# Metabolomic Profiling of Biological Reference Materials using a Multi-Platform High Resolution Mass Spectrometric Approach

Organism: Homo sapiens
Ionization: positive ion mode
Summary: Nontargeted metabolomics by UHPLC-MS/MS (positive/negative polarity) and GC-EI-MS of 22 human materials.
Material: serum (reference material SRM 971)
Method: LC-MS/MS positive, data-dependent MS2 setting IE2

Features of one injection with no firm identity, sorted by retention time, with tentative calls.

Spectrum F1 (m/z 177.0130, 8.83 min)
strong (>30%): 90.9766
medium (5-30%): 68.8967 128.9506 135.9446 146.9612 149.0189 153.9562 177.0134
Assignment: Reads as inorganic or metal-containing ion.

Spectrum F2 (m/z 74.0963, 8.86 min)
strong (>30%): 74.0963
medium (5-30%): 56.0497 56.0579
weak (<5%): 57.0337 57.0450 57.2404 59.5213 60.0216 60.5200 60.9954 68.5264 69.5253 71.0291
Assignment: Ion formula probably C4H12N+.

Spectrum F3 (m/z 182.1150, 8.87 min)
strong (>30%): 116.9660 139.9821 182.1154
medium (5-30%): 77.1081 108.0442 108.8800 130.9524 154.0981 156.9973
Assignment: Ion formula probably C8H17NNaO2+. Another ion of the same compound would help confirm this.

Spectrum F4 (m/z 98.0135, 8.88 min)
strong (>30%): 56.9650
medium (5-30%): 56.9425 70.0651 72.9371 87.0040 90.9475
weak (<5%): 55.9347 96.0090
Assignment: Reads as inorganic or metal-containing ion.

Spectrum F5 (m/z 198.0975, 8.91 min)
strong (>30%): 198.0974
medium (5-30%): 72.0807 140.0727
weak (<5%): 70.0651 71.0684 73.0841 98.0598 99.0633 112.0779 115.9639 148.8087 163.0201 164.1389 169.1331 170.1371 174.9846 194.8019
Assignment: Formula: undetermined. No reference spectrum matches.

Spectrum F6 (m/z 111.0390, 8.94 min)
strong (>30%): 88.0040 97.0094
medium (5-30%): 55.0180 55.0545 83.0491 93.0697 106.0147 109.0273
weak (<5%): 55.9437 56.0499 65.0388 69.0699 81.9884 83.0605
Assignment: Formula: undetermined. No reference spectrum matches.

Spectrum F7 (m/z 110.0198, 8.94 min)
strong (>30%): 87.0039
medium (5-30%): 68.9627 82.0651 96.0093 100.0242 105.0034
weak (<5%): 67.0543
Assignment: Reads as magnesium adduct ion (MgC2H4N3O+). A better scan would help confirm this.

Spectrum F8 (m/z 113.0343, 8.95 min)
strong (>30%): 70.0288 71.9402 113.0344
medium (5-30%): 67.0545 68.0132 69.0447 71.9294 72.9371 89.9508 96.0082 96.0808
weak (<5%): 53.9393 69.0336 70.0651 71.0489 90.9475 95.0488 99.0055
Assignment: C4H5N2O2+; most likely C4H4N2O2 as [M+H]+. No structure assigned.
